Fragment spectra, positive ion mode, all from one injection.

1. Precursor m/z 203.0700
65.0579 2
91.0548 3 = C7H7+
112.1121 5
119.0858 4 = C9H11+
129.1387 7
132.0569 2 = C9H8O+•
144.0567 3 = C10H8O+•
144.0808 13
147.0805 4 = C10H11O+
175.0750 15 = C11H11O2+
203.0700 100 = C12H11O3+ (precursor)
-> Best ion formula, uncertain: C12H11O3+. Possibly formed in the source. RT = 129 s

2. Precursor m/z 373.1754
126.0912 17 = C7H12NO+
189.0544 61 = C11H9O3+
203.0700 13 = C12H11O3+
231.0651 100 = C13H11O4+
373.1754 10 = C20H25N2O5+ (precursor)
-> [M+H]+ of C20H24N2O5; best candidate, uncertain: Cc1c(CCC(=O)NCCCN2CCCC2=O)c(=O)oc2cc(O)ccc12. Likely class: Coumarins and derivatives. RT = 99 s.
Chance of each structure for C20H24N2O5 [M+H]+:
  0.50 Cc1c(CCC(=O)NCCCN2CCCC2=O)c(=O)oc2cc(O)ccc12
  0.50 none of these

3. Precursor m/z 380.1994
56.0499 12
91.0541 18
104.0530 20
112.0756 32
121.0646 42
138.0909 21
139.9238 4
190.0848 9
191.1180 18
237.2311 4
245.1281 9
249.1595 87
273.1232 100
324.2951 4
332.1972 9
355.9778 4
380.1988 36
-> Low-mass fragments fit 138.0909 C8H12NO+, 121.0646 C8H9O+, 112.0756 C6H10NO+, 91.0541 C7H7+, 56.0499 C3H6N+. Commonly read as 91.0541 (benzyl or tropylium), though other structures fit. RT = 108 s

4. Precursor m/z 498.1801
159.0787 5
160.0867 100 = C9H10N3+
174.0216 6 = C6H8NO3S+
229.0971 6
241.1084 14 = C13H13N4O+
293.0941 10 = C12H15N5O2S+•
344.8193 3
434.1837 9
498.1808 6 = C24H28N5O5S+ (precursor)
-> Likely formula C24H27N5O5S ([M+H]+, ion C24H28N5O5S+). Likely class: Carboxylic acids and derivatives. RT = 138 s.
Chance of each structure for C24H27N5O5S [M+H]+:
  0.17 CS(=O)CCC(NC(=O)N1CCn2c1nc1ccccc12)C(=O)NC(Cc1ccccc1)C(=O)O (in silico)
  0.83 none of these

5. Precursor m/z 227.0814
167.0601 7 = C11H7N2+
185.0708 100 = C11H9N2O+
213.0657 54 = C12H9N2O2+
227.0814 71 = C13H11N2O2+ (precursor)
-> [M+H]+ of C13H10N2O2; best candidate, uncertain: methyl 9H-pyrido[3,4-b]indole-3-carboxylate, COC(=O)c1cc2c(cn1)[nH]c1ccccc12. RT = 132 s.
Chance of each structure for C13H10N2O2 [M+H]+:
  0.63 methyl 9H-pyrido[3,4-b]indole-3-carboxylate, COC(=O)c1cc2c(cn1)[nH]c1ccccc12
  0.12 COC(=O)c1nccc2c1[nH]c1ccccc12
  0.25 none of these

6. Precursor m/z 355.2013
120.0443 39 = C7H6NO+
121.0478 20
144.0806 14 = C10H10N+
146.0236 19
146.0599 5 = C9H8NO+
147.0269 14
160.0752 10 = C10H10NO+
161.0793 9
175.0950 4
189.1020 9 = C11H13N2O+
190.1057 10
191.1172 5 = C11H15N2O+
192.1212 9
212.1283 11 = C11H18NO3+
217.0971 22 = C12H13N2O2+
218.1005 40
235.1075 10 = C12H15N2O3+
236.1113 17
268.1332 4 = C17H18NO2+
280.1326 12 = C18H18NO2+
294.1479 19 = C19H20NO2+
295.1796 4
308.1642 14 = C20H22NO2+
337.1371 100
337.1909 86 = C21H25N2O2+
355.2017 100 = C21H27N2O3+ (precursor)
-> Best ion formula, uncertain: C21H27N2O3+. RT = 130 s

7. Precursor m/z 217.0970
58.9654 4
72.0443 5 = C3H6NO+
105.0333 8 = C7H5O+
132.0438 7 = C8H6NO+
146.0600 22 = C9H8NO+
158.0960 16 = C11H12N+
160.0747 27 = C10H10NO+
174.0918 24 = C11H12NO+
189.0554 6
189.1021 19 = C11H13N2O+
203.1167 6
217.0972 100 = C12H13N2O2+ (precursor)
-> Likely formula C12H12N2O2 ([M+H]+, ion C12H13N2O2+). RT = 136 s

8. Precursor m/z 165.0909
79.0543 6 = C6H7+
84.9598 6
105.0698 13 = C8H9+
116.9658 10
120.0567 5 = C8H8O+•
133.0651 9 = C9H9O+
134.0726 9 = C9H10O+•
135.0803 7 = C9H11O+
141.9782 37
150.0674 37 = C9H10O2+•
165.0907 100 = C10H13O2+ (precursor)
-> Likely formula C10H12O2 ([M+H]+, ion C10H13O2+). RT = 111 s.
Chance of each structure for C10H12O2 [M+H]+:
  0.16 4-cyclopropyl-2-methoxyphenol, COc1cc(C2CC2)ccc1O
  0.11 3,4-Dimethoxystyrene, C=Cc1ccc(OC)c(OC)c1
  0.08 Cc1c(C)c2c(C)c(C)c1OO2
  0.65 none of these

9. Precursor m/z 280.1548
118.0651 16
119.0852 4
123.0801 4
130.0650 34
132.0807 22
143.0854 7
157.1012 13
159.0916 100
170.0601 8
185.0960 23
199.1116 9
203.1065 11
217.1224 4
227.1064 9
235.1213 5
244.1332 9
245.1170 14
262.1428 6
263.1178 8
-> Precursor loses H2O + NH3 to 245.1170. Low-mass fragments fit 159.0916 C10H11N2+, 157.1012 C12H13+, 143.0854 C11H11+, 132.0807 C9H10N+, 130.0650 C9H8N+, 118.0651 C8H8N+. Commonly read as 159.0916 (tryptophan immonium), 130.0650 (indole methylene), though other structures fit. RT = 134 s

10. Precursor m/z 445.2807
70.0654 100 = C4H8N+
112.0756 64 = C6H10NO+
121.0647 84 = C8H9O+
138.0912 20 = C8H12NO+
183.1490 26 = C10H19N2O+
211.1439 41 = C11H19N2O2+
237.1596 29 = C13H21N2O2+
280.2021 13 = C15H26N3O2+
308.1965 15 = C16H26N3O3+
348.2277 32 = C19H30N3O3+
445.2805 98 = C24H37N4O4+ (precursor)
-> [M+H]+ of C24H36N4O4; probably COc1ccccc1CNC(=O)C(NC(=O)C1CCN(C(=O)C2CCCN2)CC1)C(C)C or a near isomer. Likely class: Carboxylic acids and derivatives. RT = 133 s.
Chance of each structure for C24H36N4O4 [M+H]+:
  0.35 COc1ccccc1CNC(=O)C(NC(=O)C1CCN(C(=O)C2CCCN2)CC1)C(C)C
  0.65 none of these

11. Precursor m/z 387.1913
126.0912 14 = C7H12NO+
203.0700 69 = C12H11O3+
217.0858 10 = C13H13O3+
245.0807 100 = C14H13O4+
387.1909 9 = C21H27N2O5+ (precursor)
-> Tentatively COc1ccc2c(C)c(CCC(=O)NCCCN3CCCC3=O)c(=O)oc2c1 or a related isomer (C21H26N2O5, [M+H]+). Likely class: Coumarins and derivatives. RT = 129 s.
Chance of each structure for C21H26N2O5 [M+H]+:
  0.18 COc1ccc2c(C)c(CCC(=O)NCCCN3CCCC3=O)c(=O)oc2c1
  0.05 Cc1c(CCC(=O)NCCCN2CCCC2=O)c(=O)oc2c(C)c(O)ccc12
  0.77 none of these

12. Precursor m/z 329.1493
108.0444 10 = C6H6NO+
136.0392 100 = C7H6NO2+
165.0893 6
194.1174 34 = C11H16NO2+
-> [M+H]+ of C18H20N2O4; best candidate, uncertain: COc1cc2c(cc1OC)CN(C(=O)Cn1ccccc1=O)CC2. Likely class: Tetrahydroisoquinolines. RT = 103 s.
Chance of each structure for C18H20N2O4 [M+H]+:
  0.65 COc1cc2c(cc1OC)CN(C(=O)Cn1ccccc1=O)CC2
  0.35 none of these

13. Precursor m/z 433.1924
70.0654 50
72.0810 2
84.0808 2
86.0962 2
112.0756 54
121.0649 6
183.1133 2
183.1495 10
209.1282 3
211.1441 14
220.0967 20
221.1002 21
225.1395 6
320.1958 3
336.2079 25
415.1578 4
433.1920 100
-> Low-mass fragments fit 121.0649 C8H9O+, 112.0756 C6H10NO+, 70.0654 C4H8N+. Commonly read as 70.0654 (proline immonium), though other structures fit. RT = 123 s

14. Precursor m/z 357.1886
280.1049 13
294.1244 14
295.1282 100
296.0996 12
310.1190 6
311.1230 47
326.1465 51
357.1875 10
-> The ion is C21H26NO4+. What was isolated is the M+1 isotope of that ion. RT = 131 s

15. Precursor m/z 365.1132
184.0634 2
236.0950 5
237.1022 4 = C15H13N2O+
264.0894 3
265.0968 13 = C16H13N2O2+
293.1279 3 = C18H17N2O2+
319.1055 2
321.1233 74 = C19H17N2O3+
336.0766 3
365.1130 100 = C20H17N2O5+ (precursor)
-> [M+H]+ of C20H16N2O5; best candidate, uncertain: 10-Hydroxycamptothecin, CCC1(O)C(=O)OCc2c1cc1n(c2=O)Cc2cc3cc(O)ccc3nc2-1. Likely class: Camptothecins. RT = 126 s.
Chance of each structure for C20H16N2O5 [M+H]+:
  0.68 10-Hydroxycamptothecin, CCC1(O)C(=O)OCc2c1cc1n(c2=O)Cc2cc3cc(O)ccc3nc2-1
  0.32 none of these

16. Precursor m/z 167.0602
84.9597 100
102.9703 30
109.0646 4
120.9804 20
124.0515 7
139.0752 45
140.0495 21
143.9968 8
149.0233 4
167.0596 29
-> Precursor loses HCN to 140.0495. Low-mass fragments fit 140.0495 C10H6N+. RT = 135 s

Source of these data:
MS platform: Q Exactive
Preparation in this study: Natural product library mixture, with and without UV exposure, analysed by LC-MS on a Q Exactive.
Sample: material: natural products mixture; treatment: no UV (control)
Data set: NIH Natural products mixture exposed to UV light
